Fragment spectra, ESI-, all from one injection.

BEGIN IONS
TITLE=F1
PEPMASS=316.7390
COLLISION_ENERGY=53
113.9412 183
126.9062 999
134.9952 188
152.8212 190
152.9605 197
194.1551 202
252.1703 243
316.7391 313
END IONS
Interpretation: Reads as inorganic or metal-containing ion. Confidence 0.65. Elutes at 3.3 min.

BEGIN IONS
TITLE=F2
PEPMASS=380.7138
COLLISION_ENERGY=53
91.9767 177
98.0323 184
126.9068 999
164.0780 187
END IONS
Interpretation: Reads as inorganic or metal-containing ion. Confidence 0.65. Elutes at 3.3 min.

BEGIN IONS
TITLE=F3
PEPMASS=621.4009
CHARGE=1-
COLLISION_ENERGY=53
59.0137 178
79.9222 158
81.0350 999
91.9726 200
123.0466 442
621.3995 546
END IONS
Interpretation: No formula scored well. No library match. Elutes at 3.4 min.

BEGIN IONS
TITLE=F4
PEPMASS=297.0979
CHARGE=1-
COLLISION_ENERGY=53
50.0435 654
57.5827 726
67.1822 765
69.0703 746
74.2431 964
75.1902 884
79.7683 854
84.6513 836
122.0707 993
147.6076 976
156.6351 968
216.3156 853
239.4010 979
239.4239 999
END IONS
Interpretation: Ion formula C14H17O7-; adduct and structure open. A better scan would help confirm this. Some main peaks are unassigned, so the spectrum may be mixed. Elutes at 3.3 min.

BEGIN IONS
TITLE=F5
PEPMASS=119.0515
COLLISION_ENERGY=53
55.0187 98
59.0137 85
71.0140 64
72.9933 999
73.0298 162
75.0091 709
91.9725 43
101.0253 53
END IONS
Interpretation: No formula scored well. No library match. The spectrum may be mixed. Elutes at 3.3 min.

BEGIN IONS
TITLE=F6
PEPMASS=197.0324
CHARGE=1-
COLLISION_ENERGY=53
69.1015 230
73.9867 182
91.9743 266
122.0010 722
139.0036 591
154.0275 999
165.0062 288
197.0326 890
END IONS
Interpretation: Precursor loses CH4O to 165.0062, HNCO to 154.0275, C2H5NO2 to 122.0010. No formula scored well. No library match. Elutes at 3.5 min.

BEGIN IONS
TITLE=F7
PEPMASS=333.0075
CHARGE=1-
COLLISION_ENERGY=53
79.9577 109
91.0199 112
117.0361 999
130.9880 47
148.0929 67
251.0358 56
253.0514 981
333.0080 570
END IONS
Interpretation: Ion C15H9O7S-, likely [M-H]- of C15H10O7S; structure open. Confidence 0.99. Elutes at 3.4 min.
Ranked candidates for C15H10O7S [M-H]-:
  Daidzein 4'-sulfate, O=c1c(-c2ccc(OS(=O)(=O)O)cc2)coc2cc(O)ccc12, p=7%
  O=c1cc(-c2cccc(OS(=O)(=O)O)c2)oc2cc(O)ccc12, p=6%
  O=c1cc(-c2ccc(O)cc2)oc2ccc(OS(=O)(=O)O)cc12 (in silico), p=3%
  O=c1cc(-c2ccc(O)cc2)oc2cc(OS(=O)(=O)O)ccc12 (in silico), p=3%
  something else, p=81%
Assigned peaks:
  333.0080 = C15H9O7S- (precursor)
  253.0514 = C15H9O4- (SO3 lost)

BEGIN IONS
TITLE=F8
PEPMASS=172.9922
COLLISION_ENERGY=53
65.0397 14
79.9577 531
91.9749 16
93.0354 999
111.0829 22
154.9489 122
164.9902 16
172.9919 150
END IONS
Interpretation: Ion C6H5O4S-, likely [M-H]- of C6H6O4S; structure open. Confidence 0.85. Elutes at 3.5 min.
Ranked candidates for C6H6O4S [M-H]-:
  O-phenolsulfonic acid, O=S(=O)(O)c1ccccc1O, p=20%
  Phenylsulfate, O=S(=O)(O)Oc1ccccc1, p=18%
  Phenolsulfonic acid, O=S(=O)(O)c1ccc(O)cc1, p=9%
  m-Phenolsulfonic acid, O=S(=O)(O)c1cccc(O)c1, p=9%
  4-oxocyclohexa-1,5-diene-1-sulfonic acid, O=C1C=CC(S(=O)(=O)O)=CC1, p=8%
  something else, p=36%
Assigned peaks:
  172.9919 = C6H5O4S- (precursor)
  93.0354 = C6H5O- (SO3 lost)

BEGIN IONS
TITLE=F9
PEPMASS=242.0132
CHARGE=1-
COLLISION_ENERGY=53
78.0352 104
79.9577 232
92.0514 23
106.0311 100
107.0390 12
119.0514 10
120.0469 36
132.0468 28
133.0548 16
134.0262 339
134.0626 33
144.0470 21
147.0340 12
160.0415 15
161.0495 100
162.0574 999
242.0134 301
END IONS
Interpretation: Ion C9H8NO5S-, likely [M-H]- of C9H9NO5S; structure open. Likely class: Organic sulfuric acids and derivatives. Confidence 0.82. Elutes at 3.5 min.
Ranked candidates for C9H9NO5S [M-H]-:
  C=CC(=O)Nc1ccc(OS(=O)(=O)O)cc1 (in silico), p=15%
  O=C1CCc2cc(OS(=O)(=O)O)ccc2N1 (in silico), p=5%
  something else, p=80%
Assigned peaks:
  242.0134 = C9H8NO5S- (precursor)
  162.0574 = C9H8NO2- (SO3 lost)
  161.0495 = C9H7NO2-•
  134.0262 = C7H4NO2-
  106.0311 = C6H4NO-
  78.0352 = C5H4N-

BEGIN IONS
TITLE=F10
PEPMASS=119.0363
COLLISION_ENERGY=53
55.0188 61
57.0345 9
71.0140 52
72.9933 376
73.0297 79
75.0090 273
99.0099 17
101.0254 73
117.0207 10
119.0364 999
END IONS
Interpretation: Precursor loses H2O to 101.0254. No formula scored well. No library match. Elutes at 3.5 min.

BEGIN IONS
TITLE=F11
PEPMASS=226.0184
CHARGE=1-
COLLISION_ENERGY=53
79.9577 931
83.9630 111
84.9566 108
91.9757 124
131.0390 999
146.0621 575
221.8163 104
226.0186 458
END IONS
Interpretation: Likely calcium adduct ion: CaC11H8NO2-. Confidence 0.77. Elutes at 3.4 min.

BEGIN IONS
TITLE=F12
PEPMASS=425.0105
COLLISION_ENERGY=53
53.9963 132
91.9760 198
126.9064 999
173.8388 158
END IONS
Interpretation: Reads as inorganic or metal-containing ion. Confidence 0.65. Elutes at 3.3 min.

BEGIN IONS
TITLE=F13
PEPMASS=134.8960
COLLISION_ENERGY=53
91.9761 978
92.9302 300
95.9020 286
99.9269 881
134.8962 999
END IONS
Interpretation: Reads as inorganic or metal-containing ion. Confidence 0.65. Elutes at 3.4 min.

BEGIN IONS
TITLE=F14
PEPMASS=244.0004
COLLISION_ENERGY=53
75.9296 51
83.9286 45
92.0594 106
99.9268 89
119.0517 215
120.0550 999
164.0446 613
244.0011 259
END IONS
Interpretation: Ion formula probably C9H7O6S-. The selected precursor is its M+1 isotope peak. Elutes at 3.3 min.

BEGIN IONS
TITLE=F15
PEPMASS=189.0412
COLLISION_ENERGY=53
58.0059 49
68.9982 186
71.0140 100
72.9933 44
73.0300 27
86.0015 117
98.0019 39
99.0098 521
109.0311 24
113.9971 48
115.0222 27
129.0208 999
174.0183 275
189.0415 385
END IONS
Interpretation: Ion formula C7H9O6-; adduct and structure open. Confidence 0.91. Elutes at 3.5 min.
Assigned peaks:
  189.0415 = C7H9O6- (precursor)
  174.0183 = C6H6O6-•
  99.0098 = C4H3O3- (C3H6O3 lost)
  72.9933 = C2HO3-
  71.0140 = C3H3O2-
  68.9982 = C3HO2-

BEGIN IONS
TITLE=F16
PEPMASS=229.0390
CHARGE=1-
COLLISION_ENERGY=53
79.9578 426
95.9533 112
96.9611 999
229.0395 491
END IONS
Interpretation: Likely calcium adduct ion: CaC8H13O5-. Confidence 0.87. Elutes at 3.4 min.

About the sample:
Species: Rattus norvegicus
Acquired on: Thermo Q Exactive Orbitrap
Study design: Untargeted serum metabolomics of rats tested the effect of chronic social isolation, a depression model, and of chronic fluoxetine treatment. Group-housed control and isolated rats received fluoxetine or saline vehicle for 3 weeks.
Run details: treatment: vehicle (saline); time: 3 weeks treatment; material: serum; health: control (group housed); chromatography: HILIC; SeQuant ZIC-HILIC (150 x 2.1mm,5um)
Data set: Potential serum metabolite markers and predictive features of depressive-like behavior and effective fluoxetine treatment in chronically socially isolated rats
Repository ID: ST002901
